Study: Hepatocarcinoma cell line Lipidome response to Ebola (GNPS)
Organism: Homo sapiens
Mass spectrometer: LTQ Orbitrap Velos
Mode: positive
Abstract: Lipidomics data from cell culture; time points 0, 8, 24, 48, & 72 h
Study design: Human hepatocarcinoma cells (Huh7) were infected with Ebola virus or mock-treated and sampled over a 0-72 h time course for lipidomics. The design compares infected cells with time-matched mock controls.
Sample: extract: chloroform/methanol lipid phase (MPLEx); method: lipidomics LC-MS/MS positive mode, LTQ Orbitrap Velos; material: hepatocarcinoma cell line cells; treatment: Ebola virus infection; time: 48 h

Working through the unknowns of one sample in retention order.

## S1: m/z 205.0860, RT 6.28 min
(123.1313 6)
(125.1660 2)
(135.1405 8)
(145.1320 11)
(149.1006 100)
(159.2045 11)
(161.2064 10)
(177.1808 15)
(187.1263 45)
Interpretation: Best ion formula, uncertain: C12H13O3+. A better scan would help confirm this. Some main peaks are unassigned, so the spectrum may be mixed.

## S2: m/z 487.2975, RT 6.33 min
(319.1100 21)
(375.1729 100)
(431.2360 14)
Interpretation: Assigned ions: 431.2360 C25H36O4P+, 375.1729 C21H28O4P+, 319.1100 C17H20O4P+. Tentatively CC(C)(C)c1cc2c(c(C(C)(C)C)c1)OP(=O)(O)Oc1c(cc(C(C)(C)C)cc1C(C)(C)C)C2 (C29H43O4P, [M+H]+). Confidence 0.54.
Candidates for C29H43O4P [M+H]+, with the chance of each: CC(C)(C)c1cc2c(c(C(C)(C)C)c1)OP(=O)(O)Oc1c(cc(C(C)(C)C)cc1C(C)(C)C)C2, p=0.54; CC(C)(C)c1ccc2c(C(C)(C)C)c1Cc1c(C(C)(C)C)ccc(c1C(C)(C)C)OP(=O)(O)O2, p=0.04; COP1(=O)Oc2c(cc(C(C)(C)C)cc2C(C)(C)C)-c2cc(C(C)(C)C)cc(C(C)(C)C)c2O1, p=0.04; CC(C)(C)c1cc2c(c(C(C)(C)C)c1)Cc1c(cc(C(C)(C)C)cc1C(C)(C)C)OP(=O)(O)O2, p=0.04; other, p=0.34

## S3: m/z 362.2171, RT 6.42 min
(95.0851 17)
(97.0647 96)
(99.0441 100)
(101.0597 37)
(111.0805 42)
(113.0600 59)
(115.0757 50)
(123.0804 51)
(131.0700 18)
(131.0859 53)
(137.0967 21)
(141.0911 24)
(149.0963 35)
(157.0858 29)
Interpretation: Fragments: 113.0600 C6H9O2+, 99.0441 C5H7O2+, 97.0647 C6H9O+. Likely formula C17H28O7 ([M+NH4]+, ion C17H32NO7+). Confidence 0.78.

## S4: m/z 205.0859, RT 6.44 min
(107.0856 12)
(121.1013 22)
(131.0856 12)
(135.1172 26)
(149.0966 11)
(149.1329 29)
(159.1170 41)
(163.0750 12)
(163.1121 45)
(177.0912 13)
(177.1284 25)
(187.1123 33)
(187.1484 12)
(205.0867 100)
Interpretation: The ion is C12H13O3+. A better scan would help confirm this.

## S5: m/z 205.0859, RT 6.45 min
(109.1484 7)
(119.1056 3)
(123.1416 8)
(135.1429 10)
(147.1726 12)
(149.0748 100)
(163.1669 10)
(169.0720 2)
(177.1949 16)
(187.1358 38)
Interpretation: The ion is C12H13O3+. A better scan would help confirm this. Some main peaks are unassigned, so the spectrum may be mixed.

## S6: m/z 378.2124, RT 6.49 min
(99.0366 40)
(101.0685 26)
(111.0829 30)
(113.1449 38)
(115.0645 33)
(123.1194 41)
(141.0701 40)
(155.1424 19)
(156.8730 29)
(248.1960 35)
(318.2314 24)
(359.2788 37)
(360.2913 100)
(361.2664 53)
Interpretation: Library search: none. Formula: undetermined. Fragments with one fitting formula: 141.0701 C11H9+.

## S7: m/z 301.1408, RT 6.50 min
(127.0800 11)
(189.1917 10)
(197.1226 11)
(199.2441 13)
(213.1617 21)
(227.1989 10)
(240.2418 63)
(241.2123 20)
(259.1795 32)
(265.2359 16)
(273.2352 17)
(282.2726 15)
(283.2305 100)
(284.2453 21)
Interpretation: Best ion formula, uncertain: C16H22NaO4+. A better scan would help confirm this. Some main peaks are unassigned, so the spectrum may be mixed.

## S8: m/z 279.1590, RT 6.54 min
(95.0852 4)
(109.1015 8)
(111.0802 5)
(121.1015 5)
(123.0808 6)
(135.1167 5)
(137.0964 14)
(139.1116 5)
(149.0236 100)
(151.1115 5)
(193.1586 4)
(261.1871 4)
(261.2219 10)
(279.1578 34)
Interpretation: Assigned ions: 149.0236 C8H5O3+, 137.0964 C9H13O+, 109.1015 C8H13+. Likely formula C16H22O4 ([M+H]+, ion C16H23O4+). Confidence 0.90.
Candidates for C16H22O4 [M+H]+, with the chance of each: Dibutyl phthalate, CCCCOC(=O)c1ccccc1C(=O)OCCCC, p=0.30; Diisobutyl phthalate, CC(C)COC(=O)c1ccccc1C(=O)OCC(C)C, p=0.07; MEHP, CCCCC(CC)COC(=O)c1ccccc1C(=O)O, p=0.05; other, p=0.58

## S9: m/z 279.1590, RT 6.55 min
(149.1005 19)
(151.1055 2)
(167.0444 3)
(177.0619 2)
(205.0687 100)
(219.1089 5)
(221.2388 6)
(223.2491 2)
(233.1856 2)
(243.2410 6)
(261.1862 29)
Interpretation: The ion is C16H23O4+. A better scan would help confirm this. Some main peaks are unassigned, so the spectrum may be mixed.

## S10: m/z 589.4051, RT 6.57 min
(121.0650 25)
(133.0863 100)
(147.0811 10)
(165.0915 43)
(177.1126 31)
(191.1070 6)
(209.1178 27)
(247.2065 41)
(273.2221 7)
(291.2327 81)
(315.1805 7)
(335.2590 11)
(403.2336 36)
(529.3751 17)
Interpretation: Fragment formulas: 403.2336 C20H35O8+, 291.2327 C19H31O2+, 247.2065 C17H27O+, 177.1126 C8H17O4+, 165.0915 C10H13O2+, 133.0863 C6H13O3+. Likely formula C30H53NO9 ([M+NH4]+, ion C30H57N2O9+). Confidence 0.80.
Candidates for C30H53NO9 [M+NH4]+, with the chance of each: CCCCCCCCCc1ccc(OCCOCCOCCOCCOCCOCCOCCOC(N)=O)cc1 (in silico), p=0.11; other, p=0.89

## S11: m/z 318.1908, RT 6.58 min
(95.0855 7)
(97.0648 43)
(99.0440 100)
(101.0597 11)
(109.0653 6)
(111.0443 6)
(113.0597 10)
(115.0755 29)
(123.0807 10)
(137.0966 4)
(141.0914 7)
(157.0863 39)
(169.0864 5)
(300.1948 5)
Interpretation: Assigned ions: 157.0863 C8H13O3+, 115.0755 C6H11O2+, 99.0440 C5H7O2+, 97.0648 C6H9O+. Likely formula C15H24O6 ([M+NH4]+, ion C15H28NO6+). Confidence 0.87.
Candidates for C15H24O6 [M+NH4]+, with the chance of each: CC=COC1C(C2COC(C)(C)O2)OC2OC(C)(C)OC21, p=0.11; other, p=0.89

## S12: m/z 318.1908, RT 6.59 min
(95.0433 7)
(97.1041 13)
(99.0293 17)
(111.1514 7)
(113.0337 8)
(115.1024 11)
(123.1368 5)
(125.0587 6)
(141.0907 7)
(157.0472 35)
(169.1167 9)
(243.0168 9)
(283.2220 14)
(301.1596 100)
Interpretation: The ion is C15H28NO6+. A better scan would help confirm this.

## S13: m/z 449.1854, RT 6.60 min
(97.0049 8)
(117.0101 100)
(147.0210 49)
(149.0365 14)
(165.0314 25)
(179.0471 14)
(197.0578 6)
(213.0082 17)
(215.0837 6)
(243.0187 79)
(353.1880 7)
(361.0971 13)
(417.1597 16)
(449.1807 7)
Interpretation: Best ion formula, uncertain: C20H35O7P2+. Confidence 0.58.

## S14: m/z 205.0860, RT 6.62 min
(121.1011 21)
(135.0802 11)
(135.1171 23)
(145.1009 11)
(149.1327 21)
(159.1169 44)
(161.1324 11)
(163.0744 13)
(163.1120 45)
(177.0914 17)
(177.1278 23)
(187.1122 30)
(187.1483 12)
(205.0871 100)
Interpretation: Best ion formula, uncertain: C12H13O3+. A better scan would help confirm this.

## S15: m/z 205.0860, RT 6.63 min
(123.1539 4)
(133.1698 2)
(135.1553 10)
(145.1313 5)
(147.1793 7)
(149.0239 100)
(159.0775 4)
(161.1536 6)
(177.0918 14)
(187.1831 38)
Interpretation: Main product ions: 177.0918 C11H13O2+, 149.0239 C8H5O3+. Best ion formula, uncertain: C12H13O3+. Confidence 0.87.
Candidates, with the chance of each: 1-(1,3-benzodioxol-5-yl)-2-methylidenebutan-1-one, C=C(CC)C(=O)c1ccc2c(c1)OCO2 as [M+H]+, p=0.09; Monobutyl phthalate, CCCCOC(=O)c1ccccc1C(=O)O as [M+H-H2O]+, p=0.03; other, p=0.88

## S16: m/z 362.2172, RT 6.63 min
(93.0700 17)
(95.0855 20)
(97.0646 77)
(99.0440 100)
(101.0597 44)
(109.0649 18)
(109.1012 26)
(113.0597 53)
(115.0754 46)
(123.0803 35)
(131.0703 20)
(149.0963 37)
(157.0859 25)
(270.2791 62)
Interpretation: Fragments: 99.0440 C5H7O2+, 97.0646 C6H9O+. Likely formula C17H28O7 ([M+NH4]+, ion C17H32NO7+). Confidence 0.77.

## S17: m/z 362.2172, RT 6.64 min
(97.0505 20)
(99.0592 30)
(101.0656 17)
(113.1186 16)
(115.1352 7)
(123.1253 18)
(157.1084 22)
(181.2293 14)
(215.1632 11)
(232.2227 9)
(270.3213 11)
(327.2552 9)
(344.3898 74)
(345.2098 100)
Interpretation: The ion is C17H32NO7+. A better scan would help confirm this. Some main peaks are unassigned, so the spectrum may be mixed.

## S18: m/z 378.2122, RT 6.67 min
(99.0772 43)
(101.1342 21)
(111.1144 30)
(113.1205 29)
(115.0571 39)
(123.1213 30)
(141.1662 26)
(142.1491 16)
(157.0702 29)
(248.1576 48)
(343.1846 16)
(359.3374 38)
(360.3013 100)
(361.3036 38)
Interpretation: Best ion formula, uncertain: C17H32NO8+. A better scan would help confirm this. Some main peaks are unassigned, so the spectrum may be mixed.

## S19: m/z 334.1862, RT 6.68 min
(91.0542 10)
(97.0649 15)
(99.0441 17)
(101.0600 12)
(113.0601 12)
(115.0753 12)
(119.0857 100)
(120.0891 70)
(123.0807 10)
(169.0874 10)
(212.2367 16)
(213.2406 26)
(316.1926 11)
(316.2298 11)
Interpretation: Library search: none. Formula: undetermined. Fragments with one fitting formula: 119.0857 C9H11+, 99.0441 C5H7O2+, 97.0649 C6H9O+.

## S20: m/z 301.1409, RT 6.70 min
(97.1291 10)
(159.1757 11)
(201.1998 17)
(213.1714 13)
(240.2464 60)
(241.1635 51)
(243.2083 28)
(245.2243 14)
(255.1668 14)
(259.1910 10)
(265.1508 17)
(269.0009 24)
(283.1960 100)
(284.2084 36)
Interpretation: The ion is C16H22NaO4+. This ion alone may not settle the call. Some main peaks are unassigned, so the spectrum may be mixed.

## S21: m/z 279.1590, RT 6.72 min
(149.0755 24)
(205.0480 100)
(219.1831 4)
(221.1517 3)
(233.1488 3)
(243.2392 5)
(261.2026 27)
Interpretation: The ion is C16H23O4+. A better scan would help confirm this. Some main peaks are unassigned, so the spectrum may be mixed.

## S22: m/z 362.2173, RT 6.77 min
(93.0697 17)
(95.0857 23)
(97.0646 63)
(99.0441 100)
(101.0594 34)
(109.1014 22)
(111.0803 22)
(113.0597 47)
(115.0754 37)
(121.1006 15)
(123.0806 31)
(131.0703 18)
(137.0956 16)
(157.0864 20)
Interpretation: Fragments: 113.0597 C6H9O2+, 99.0441 C5H7O2+, 97.0646 C6H9O+. Likely formula C17H28O7 ([M+NH4]+, ion C17H32NO7+). Confidence 0.78.

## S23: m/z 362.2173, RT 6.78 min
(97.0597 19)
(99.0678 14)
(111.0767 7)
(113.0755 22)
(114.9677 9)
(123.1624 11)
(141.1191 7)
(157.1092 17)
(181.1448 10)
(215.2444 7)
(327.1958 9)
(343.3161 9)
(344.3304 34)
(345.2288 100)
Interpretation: The ion is C17H32NO7+. A better scan would help confirm this. Some main peaks are unassigned, so the spectrum may be mixed.

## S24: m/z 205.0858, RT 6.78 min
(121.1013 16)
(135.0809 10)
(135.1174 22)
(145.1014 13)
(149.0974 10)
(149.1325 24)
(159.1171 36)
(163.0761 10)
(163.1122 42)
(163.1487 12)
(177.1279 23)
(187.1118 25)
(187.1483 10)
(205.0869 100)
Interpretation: Best ion formula, uncertain: C12H13O3+. A better scan would help confirm this.

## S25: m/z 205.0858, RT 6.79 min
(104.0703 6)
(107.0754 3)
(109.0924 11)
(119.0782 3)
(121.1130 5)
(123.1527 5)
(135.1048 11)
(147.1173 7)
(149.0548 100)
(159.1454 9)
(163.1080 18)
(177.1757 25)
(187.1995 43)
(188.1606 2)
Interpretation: Best ion formula, uncertain: C12H13O3+. A better scan would help confirm this. Some main peaks are unassigned, so the spectrum may be mixed.

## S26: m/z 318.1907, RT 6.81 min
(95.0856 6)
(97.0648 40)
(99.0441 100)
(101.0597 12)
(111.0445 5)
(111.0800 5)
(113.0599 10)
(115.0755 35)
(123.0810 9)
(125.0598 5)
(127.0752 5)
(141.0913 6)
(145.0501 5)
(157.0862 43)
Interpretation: Likely formula C15H24O6 ([M+NH4]+, ion C15H28NO6+). Confidence 0.87.
Candidates for C15H24O6 [M+NH4]+, with the chance of each: CC=COC1C(C2COC(C)(C)O2)OC2OC(C)(C)OC21, p=0.11; other, p=0.89

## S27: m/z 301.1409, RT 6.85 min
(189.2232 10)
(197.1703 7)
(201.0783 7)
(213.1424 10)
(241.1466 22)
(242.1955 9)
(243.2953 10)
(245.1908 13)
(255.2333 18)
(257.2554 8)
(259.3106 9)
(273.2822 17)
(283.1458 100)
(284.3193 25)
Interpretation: The ion is C16H22NaO4+. This ion alone may not settle the call. Some main peaks are unassigned, so the spectrum may be mixed.

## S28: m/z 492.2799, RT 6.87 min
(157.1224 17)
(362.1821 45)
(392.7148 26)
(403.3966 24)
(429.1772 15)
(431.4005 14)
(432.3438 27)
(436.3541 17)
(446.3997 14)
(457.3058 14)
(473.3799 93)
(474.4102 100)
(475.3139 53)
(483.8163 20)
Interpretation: The ion is C23H42NO10+. A better scan would help confirm this. Some main peaks are unassigned, so the spectrum may be mixed.

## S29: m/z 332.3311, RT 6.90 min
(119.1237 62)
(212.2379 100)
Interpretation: Best ion formula, uncertain: C23H42N+. Confidence 0.90.
